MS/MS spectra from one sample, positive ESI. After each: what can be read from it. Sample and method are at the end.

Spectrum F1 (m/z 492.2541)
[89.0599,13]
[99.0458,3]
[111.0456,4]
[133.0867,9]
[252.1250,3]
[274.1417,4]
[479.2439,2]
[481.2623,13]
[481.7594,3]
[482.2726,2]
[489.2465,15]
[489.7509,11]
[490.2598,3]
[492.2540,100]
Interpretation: Small ions: 133.0867 C6H13O3+, 89.0599 C4H9O2+. Commonly read as 133.0867 (polyethylene glycol unit), 89.0599 (polyethylene glycol unit), though other structures fit. Observed at 4.9 min.

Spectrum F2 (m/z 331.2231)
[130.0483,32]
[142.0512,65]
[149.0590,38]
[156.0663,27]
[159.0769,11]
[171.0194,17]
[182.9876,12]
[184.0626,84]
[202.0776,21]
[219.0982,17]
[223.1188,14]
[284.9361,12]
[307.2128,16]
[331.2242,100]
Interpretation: Ion formula C16H31N2O5+; adduct and structure open. This scan alone may not settle the call. Observed at 5.5 min.

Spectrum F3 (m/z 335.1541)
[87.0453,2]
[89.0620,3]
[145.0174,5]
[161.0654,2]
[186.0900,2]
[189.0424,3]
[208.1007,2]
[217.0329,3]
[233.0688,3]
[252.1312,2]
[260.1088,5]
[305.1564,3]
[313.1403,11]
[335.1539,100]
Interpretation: Small ions: 87.0453 C4H7O2+. Observed at 4.4 min.

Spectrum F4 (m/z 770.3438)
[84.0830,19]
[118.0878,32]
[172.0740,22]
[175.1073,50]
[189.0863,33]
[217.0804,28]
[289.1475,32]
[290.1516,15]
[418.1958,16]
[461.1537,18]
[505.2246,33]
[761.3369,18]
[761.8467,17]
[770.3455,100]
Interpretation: Unassigned. Observed at 4.2 min.

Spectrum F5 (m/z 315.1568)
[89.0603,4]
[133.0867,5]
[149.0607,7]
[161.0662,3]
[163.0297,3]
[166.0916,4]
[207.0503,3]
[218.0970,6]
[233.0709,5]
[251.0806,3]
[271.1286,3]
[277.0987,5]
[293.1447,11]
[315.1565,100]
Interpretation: Small ions: 133.0867 C6H13O3+, 89.0603 C4H9O2+. Commonly read as 133.0867 (polyethylene glycol unit), 89.0603 (polyethylene glycol unit), though other structures fit. Observed at 4.4 min.

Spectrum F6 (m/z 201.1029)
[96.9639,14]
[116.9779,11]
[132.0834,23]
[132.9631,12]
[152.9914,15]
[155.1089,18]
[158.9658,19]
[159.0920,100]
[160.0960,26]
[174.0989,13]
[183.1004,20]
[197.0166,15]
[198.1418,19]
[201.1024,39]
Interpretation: Best ion formula, uncertain: C12H13N2O+. The call may need more than this one scan. Some main peaks are unassigned, so the spectrum may be mixed. Observed at 4.3 min.

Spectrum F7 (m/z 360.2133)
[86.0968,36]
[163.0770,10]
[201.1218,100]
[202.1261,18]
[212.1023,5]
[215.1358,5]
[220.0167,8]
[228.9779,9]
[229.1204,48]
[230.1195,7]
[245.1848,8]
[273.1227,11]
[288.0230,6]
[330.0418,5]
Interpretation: Best ion formula, uncertain: C16H30N3O6+. Observed at 4.1 min.

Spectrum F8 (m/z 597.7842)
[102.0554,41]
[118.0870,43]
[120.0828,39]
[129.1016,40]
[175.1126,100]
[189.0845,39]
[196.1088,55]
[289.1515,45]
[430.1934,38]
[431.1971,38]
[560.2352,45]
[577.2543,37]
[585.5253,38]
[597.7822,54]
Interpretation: Small ions: 118.0870 C5H12NO2+, 102.0554 C4H8NO2+. Observed at 4.1 min.

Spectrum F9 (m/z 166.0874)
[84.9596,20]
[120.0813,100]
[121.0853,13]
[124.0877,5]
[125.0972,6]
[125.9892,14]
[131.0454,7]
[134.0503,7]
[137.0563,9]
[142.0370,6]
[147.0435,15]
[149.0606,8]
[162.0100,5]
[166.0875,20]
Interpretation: Small ions: 124.0877 C6H10N3+, 120.0813 C8H10N+. Commonly read as 120.0813 (phenylalanine immonium), though other structures fit. Observed at 4.1 min.

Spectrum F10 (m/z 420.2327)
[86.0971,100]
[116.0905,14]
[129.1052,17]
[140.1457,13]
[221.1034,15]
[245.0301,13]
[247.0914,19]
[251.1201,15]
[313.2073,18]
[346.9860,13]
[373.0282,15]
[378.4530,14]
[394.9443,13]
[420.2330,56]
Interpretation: Small ions: 86.0971 C5H12N+. Commonly read as 86.0971 (leucine or isoleucine immonium), though other structures fit. Observed at 3.8 min.

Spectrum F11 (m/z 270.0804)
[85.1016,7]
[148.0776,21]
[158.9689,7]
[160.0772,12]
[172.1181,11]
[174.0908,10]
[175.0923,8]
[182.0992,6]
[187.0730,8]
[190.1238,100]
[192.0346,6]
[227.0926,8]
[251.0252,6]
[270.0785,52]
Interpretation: Losses from the precursor: SO3 to 190.1238. Small ions: 85.1016 C6H13+. Observed at 3.9 min.

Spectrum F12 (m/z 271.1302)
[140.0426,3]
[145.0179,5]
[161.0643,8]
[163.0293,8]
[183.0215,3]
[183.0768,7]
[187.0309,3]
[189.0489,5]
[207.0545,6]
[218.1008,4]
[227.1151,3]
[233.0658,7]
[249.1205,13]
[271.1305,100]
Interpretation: Not annotated. Observed at 4.2 min.

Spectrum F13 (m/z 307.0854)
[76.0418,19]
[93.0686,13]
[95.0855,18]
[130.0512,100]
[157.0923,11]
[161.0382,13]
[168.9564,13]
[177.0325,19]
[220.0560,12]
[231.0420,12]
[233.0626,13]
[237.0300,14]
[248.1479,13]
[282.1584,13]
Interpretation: Small ions: 95.0855 C7H11+. Observed at 3.9 min.

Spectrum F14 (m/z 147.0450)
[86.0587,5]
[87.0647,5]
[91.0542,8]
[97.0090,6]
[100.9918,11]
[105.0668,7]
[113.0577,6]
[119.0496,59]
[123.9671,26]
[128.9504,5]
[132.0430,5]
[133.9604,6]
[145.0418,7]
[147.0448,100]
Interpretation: Losses from the precursor: CO to 119.0496. Small ions: 91.0542 C7H7+. Observed at 3.9 min.

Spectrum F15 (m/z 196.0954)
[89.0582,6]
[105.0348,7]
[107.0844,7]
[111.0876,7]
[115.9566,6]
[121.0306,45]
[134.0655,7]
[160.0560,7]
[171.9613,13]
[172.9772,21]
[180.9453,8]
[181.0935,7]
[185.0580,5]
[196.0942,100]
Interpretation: Best ion formula, uncertain: C8H15NNaO3+. This ion alone may not settle the call. Observed at 3.8 min.

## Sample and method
Organism: Mus musculus
Acquired on: maXis 4G
Sample metadata: setting: germ-free; extract: methanol; material: peripheral blood plasma; dose: undiluted
Title: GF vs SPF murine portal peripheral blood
